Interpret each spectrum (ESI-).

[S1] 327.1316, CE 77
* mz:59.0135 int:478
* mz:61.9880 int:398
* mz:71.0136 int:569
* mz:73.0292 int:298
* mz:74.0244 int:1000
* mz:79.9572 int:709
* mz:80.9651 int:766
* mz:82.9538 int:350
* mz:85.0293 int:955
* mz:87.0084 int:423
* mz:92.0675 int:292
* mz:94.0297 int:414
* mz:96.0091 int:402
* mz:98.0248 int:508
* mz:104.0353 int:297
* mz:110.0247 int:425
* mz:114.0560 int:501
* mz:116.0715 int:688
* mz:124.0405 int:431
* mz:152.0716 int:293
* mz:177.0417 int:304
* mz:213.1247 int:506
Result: Small ions: 152.0716 C8H10NO2-, 124.0405 C6H6NO2-, 116.0715 C5H10NO2-, 114.0560 C5H8NO2-, 110.0247 C5H4NO2-, 104.0353 C3H6NO3-, 98.0248 C4H4NO2-, 96.0091 C4H2NO2-, 94.0297 C5H4NO-, 87.0084 C3H3O3-, 85.0293 C4H5O2-, 74.0244 C2H4NO2-, 73.0292 C3H5O2-, 71.0136 C3H3O2-, 59.0135 C2H3O2-. The spectrum may be mixed. RT = 10.2 min

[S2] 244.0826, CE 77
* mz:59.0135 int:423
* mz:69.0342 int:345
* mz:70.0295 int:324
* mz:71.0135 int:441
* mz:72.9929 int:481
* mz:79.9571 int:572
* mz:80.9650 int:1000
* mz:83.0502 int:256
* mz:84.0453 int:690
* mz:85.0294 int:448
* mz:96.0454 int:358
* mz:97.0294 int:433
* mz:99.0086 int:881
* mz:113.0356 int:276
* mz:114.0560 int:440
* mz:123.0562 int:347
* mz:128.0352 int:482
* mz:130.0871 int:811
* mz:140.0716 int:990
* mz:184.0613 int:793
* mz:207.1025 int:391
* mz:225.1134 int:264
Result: Best ion formula, uncertain: C10H14NO6-. (p = 0.52). RT = 10.2 min.
Assigned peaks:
- 184.0613 C8H10NO4- (loss of C2H4O2)
- 140.0716 C7H10NO2-
- 130.0871 C6H12NO2-
- 128.0352 C5H6NO3-
- 114.0560 C5H8NO2-
- 99.0086 C4H3O3-
- 97.0294 C5H5O2-
- 96.0454 C5H6NO-
- 85.0294 C4H5O2-
- 84.0453 C4H6NO-
- 83.0502 C5H7O-
- 72.9929 C2HO3-
- 71.0135 C3H3O2-
- 70.0295 C3H4NO-
- 69.0342 C4H5O-
- 59.0135 C2H3O2-

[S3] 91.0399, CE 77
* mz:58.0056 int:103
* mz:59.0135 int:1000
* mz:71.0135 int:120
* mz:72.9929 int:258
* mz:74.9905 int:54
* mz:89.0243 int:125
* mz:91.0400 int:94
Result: Likely Glycerol, OCC(O)CO (C3H8O3, [M-H]-). (p = 0.79). RT = 10.3 min.
Chance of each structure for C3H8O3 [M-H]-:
- Glycerol, OCC(O)CO, p=0.79
- other, p=0.21
Assigned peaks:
- 91.0400 C3H7O3- precursor
- 59.0135 C2H3O2- (loss of CH4O)

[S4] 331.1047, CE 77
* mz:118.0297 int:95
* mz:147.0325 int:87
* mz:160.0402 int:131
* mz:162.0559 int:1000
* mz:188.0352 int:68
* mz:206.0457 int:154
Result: Best ion formula, uncertain: C15H15N4O5-. (p = 0.58). RT = 10.0 min.
Assigned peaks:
- 206.0457 C10H8NO4-
- 188.0352 C10H6NO3-
- 162.0559 C9H8NO2-
- 160.0402 C9H6NO2-
- 118.0297 C7H4NO-

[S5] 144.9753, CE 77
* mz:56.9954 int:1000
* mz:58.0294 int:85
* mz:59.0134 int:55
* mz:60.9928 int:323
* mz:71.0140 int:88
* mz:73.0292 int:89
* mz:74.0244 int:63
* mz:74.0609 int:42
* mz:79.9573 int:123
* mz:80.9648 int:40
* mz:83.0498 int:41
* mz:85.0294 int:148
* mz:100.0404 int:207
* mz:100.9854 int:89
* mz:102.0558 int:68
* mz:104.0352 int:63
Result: Unknown. RT = 10.0 min

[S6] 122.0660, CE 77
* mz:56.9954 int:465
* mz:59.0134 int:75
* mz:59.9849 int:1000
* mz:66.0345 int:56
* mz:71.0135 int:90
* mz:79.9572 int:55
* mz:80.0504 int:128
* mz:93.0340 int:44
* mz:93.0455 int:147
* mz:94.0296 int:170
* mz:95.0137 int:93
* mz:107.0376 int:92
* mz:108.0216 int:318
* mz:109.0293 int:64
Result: No confident match or formula. RT = 10.0 min

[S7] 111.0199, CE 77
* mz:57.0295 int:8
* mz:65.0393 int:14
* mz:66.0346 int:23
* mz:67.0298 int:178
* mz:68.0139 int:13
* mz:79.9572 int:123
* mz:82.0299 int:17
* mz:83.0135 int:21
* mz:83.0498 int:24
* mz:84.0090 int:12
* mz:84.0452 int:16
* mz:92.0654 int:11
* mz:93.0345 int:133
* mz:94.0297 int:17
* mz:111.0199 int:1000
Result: C4H3N2O2-; most likely C4H4N2O2 as [M-H]-. No structure assigned. RT = 10.1 min

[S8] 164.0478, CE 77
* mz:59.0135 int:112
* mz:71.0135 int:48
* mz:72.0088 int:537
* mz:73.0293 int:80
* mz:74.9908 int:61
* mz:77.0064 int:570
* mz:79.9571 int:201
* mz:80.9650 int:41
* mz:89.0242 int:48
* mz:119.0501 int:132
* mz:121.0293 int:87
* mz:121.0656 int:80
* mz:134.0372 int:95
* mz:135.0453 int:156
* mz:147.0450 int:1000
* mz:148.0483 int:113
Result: Small ions: 73.0293 C3H5O2-, 72.0088 C2H2NO2-, 59.0135 C2H3O2-. The spectrum may be mixed. RT = 10.1 min

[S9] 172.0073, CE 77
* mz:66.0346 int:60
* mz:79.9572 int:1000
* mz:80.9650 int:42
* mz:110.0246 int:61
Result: Reads as inorganic or metal-containing ion. (p = 0.80). RT = 10.3 min

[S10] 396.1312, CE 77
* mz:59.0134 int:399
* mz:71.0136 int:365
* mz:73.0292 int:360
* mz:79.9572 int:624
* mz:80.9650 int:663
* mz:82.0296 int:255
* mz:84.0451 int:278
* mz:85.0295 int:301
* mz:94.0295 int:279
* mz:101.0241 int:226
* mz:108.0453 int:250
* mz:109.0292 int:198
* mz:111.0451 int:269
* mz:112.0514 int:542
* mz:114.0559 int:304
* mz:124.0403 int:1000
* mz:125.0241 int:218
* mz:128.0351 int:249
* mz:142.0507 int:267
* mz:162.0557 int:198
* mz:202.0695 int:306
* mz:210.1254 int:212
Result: Small ions: 142.0507 C6H8NO3-, 128.0351 C5H6NO3-, 125.0241 C6H5O3-, 124.0403 C6H6NO2-, 114.0559 C5H8NO2-, 112.0514 C4H6N3O-, 111.0451 C6H7O2-, 109.0292 C6H5O2-, 108.0453 C6H6NO-, 101.0241 C4H5O3-, 94.0295 C5H4NO-, 85.0295 C4H5O2-, 84.0451 C4H6NO-, 82.0296 C4H4NO-, 73.0292 C3H5O2-, 71.0136 C3H3O2-, 59.0134 C2H3O2-. Formula candidates: C19H26NO4S2-, score 0.15. RT = 10.3 min

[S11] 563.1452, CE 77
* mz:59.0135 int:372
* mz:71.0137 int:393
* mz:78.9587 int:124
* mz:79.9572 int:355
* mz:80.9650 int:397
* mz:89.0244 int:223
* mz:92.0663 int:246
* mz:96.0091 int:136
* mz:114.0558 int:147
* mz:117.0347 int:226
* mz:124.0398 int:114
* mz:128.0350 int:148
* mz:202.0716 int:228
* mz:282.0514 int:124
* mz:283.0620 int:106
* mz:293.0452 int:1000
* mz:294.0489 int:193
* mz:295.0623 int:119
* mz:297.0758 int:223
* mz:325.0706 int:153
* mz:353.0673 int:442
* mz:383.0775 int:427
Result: Small ions: 128.0350 C5H6NO3-, 114.0558 C5H8NO2-, 96.0091 C4H2NO2-, 89.0244 C3H5O3-, 71.0137 C3H3O2-, 59.0135 C2H3O2-. RT = 10.3 min

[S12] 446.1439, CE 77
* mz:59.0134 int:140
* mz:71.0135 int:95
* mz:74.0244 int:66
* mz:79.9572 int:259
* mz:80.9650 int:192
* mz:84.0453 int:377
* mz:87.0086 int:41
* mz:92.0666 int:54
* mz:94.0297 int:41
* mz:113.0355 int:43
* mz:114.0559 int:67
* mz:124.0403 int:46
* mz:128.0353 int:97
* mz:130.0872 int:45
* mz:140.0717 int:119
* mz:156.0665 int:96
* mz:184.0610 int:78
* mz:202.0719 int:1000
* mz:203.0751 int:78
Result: Small ions: 156.0665 C7H10NO3-, 140.0717 C7H10NO2-, 128.0353 C5H6NO3-, 114.0559 C5H8NO2-, 84.0453 C4H6NO-, 74.0244 C2H4NO2-, 71.0135 C3H3O2-, 59.0134 C2H3O2-. RT = 10.1 min

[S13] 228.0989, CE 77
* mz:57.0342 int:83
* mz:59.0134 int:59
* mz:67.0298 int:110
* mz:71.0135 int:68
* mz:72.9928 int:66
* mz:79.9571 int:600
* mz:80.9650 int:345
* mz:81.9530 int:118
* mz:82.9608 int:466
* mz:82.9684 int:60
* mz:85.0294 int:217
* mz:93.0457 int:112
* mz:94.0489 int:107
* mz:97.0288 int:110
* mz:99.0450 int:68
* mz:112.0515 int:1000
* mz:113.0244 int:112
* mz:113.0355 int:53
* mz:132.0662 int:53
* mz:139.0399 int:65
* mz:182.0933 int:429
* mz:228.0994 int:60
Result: Best ion formula, uncertain: C9H14N3O4-. (p = 0.63). RT = 10.2 min.
Assigned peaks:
- 228.0994 C9H14N3O4- precursor
- 182.0933 C8H12N3O2- (loss of CH2O2)
- 139.0399 C7H7O3- (loss of C2H7N3O)
- 132.0662 C5H10NO3- (loss of C4H4N2O)
- 113.0355 C4H5N2O2-
- 113.0244 C5H5O3-
- 112.0515 C4H6N3O-
- 99.0450 C5H7O2-
- 97.0288 C5H5O2-
- 93.0457 C5H5N2-
- 85.0294 C4H5O2-
- 72.9928 C2HO3-
- 71.0135 C3H3O2-
- 67.0298 C3H3N2-
- 59.0134 C2H3O2-
- 57.0342 C3H5O-

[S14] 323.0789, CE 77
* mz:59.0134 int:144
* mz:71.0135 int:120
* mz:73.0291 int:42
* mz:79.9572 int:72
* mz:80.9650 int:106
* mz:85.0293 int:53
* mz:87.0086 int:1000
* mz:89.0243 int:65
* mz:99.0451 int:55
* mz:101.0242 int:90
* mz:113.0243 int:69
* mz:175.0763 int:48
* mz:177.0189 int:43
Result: Small ions: 113.0243 C5H5O3-, 101.0242 C4H5O3-, 99.0451 C5H7O2-, 89.0243 C3H5O3-, 87.0086 C3H3O3-, 85.0293 C4H5O2-, 71.0135 C3H3O2-, 59.0134 C2H3O2-. Formula candidates: C16H11N4O4-, score 0.08. The spectrum may be mixed. RT = 10.0 min

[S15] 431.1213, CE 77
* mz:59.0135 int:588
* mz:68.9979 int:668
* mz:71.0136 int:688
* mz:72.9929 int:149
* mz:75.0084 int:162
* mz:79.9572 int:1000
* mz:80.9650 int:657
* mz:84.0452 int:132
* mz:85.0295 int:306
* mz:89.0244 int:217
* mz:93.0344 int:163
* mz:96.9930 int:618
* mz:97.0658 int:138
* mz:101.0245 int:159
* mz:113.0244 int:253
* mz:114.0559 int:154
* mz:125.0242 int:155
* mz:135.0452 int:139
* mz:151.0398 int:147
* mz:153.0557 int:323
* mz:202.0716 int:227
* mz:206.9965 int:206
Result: Small ions: 153.0557 C8H9O3-, 125.0242 C6H5O3-, 114.0559 C5H8NO2-, 113.0244 C5H5O3-, 101.0245 C4H5O3-, 97.0658 C6H9O-, 93.0344 C6H5O-, 89.0244 C3H5O3-, 85.0295 C4H5O2-, 84.0452 C4H6NO-, 75.0084 C2H3O3-, 72.9929 C2HO3-, 71.0136 C3H3O2-, 59.0135 C2H3O2-. Formula candidates: C15H27O12S-, score 0.17. RT = 10.1 min

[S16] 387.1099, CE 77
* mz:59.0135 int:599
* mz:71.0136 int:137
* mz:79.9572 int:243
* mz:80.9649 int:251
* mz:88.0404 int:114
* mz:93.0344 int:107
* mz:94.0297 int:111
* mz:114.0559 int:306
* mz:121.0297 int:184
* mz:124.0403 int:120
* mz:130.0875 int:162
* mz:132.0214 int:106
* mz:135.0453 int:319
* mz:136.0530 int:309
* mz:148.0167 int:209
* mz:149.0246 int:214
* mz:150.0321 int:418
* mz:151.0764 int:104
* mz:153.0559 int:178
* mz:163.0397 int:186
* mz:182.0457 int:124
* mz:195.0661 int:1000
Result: Small ions: 153.0559 C8H9O3-, 151.0764 C9H11O2-, 130.0875 C6H12NO2-, 124.0403 C6H6NO2-, 114.0559 C5H8NO2-, 94.0297 C5H4NO-, 93.0344 C6H5O-, 88.0404 C3H6NO2-, 71.0136 C3H3O2-, 59.0135 C2H3O2-. Formula candidates: C21H15N4O4-, score 0.39. RT = 10.0 min

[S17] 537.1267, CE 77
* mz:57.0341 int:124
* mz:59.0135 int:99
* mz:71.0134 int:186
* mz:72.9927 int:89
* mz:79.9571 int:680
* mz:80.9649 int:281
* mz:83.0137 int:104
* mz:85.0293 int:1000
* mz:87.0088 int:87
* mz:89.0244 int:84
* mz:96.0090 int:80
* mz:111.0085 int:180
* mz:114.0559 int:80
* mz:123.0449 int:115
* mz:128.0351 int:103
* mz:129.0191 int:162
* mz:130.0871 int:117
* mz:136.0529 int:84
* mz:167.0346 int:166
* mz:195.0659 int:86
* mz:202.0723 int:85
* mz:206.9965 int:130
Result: Small ions: 130.0871 C6H12NO2-, 129.0191 C5H5O4-, 128.0351 C5H6NO3-, 123.0449 C7H7O2-, 114.0559 C5H8NO2-, 111.0085 C5H3O3-, 96.0090 C4H2NO2-, 89.0244 C3H5O3-, 87.0088 C3H3O3-, 85.0293 C4H5O2-, 83.0137 C4H3O2-, 72.9927 C2HO3-, 71.0134 C3H3O2-, 59.0135 C2H3O2-, 57.0341 C3H5O-. RT = 10.0 min

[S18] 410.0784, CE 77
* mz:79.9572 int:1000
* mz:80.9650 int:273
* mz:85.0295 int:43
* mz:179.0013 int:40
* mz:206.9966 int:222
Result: No confident match or formula. RT = 10.1 min

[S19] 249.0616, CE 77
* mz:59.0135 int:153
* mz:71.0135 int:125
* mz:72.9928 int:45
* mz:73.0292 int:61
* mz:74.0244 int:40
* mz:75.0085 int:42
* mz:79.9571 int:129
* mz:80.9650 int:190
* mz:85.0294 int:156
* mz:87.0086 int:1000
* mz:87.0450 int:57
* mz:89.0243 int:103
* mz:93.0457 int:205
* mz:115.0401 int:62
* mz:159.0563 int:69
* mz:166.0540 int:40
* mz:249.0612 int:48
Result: Best ion formula, uncertain: C9H13O8-. (p = 0.89). RT = 10.2 min.
Assigned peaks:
- 249.0612 C9H13O8- precursor
- 115.0401 C5H7O3-
- 89.0243 C3H5O3-
- 87.0450 C4H7O2-
- 87.0086 C3H3O3-
- 85.0294 C4H5O2-
- 75.0085 C2H3O3-
- 73.0292 C3H5O2-
- 72.9928 C2HO3-
- 71.0135 C3H3O2-
- 59.0135 C2H3O2-

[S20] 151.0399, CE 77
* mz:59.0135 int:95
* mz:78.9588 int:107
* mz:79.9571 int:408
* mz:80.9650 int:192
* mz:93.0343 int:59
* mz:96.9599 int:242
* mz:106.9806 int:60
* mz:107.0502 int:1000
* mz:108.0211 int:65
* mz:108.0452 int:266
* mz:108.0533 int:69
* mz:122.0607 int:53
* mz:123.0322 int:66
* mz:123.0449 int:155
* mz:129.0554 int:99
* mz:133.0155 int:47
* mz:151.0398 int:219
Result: C8H7O3-; most likely C8H8O3 as [M-H]-. No structure assigned. RT = 10.2 min

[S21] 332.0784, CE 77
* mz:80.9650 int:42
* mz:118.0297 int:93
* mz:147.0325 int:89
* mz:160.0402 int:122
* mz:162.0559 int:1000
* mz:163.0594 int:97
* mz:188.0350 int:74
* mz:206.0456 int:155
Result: Formula candidates: C16H14NO7-, score 0.31. RT = 10.2 min

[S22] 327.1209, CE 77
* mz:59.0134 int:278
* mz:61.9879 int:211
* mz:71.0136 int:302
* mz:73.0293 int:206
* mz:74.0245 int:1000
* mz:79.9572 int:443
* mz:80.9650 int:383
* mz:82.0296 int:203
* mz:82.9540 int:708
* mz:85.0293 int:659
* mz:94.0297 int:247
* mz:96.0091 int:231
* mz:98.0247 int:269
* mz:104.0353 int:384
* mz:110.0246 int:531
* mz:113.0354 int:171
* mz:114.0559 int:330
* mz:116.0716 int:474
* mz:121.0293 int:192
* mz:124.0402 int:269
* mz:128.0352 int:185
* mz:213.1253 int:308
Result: Small ions: 128.0352 C5H6NO3-, 124.0402 C6H6NO2-, 116.0716 C5H10NO2-, 114.0559 C5H8NO2-, 113.0354 C4H5N2O2-, 110.0246 C5H4NO2-, 104.0353 C3H6NO3-, 98.0247 C4H4NO2-, 96.0091 C4H2NO2-, 94.0297 C5H4NO-, 85.0293 C4H5O2-, 82.0296 C4H4NO-, 74.0245 C2H4NO2-, 73.0293 C3H5O2-, 71.0136 C3H3O2-, 59.0134 C2H3O2-. The spectrum may be mixed. RT = 10.0 min

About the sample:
Study organism: Mus musculus
Instrument: Thermo Q Exactive Orbitrap
Preparation in this study: Stool homogenized in 50% acetonitrile, extracted with cold methanol containing labelled internal standards; 10 uL injected on HILIC (ZIC-pHILIC) LC-MS, Q Exactive Orbitrap, full scan with polarity switching, 85-1275 m/z; IDEOM processing.
Run details: chromatography: HILIC; Merck SeQuant ZIC-pHILIC (150 x 2.1mm,5um); material: Feces
Dataset: Human to mouse microbiota transfer model demonstrates disease-modifying effects of the short-chain fatty acid biotherapy modified microbiota
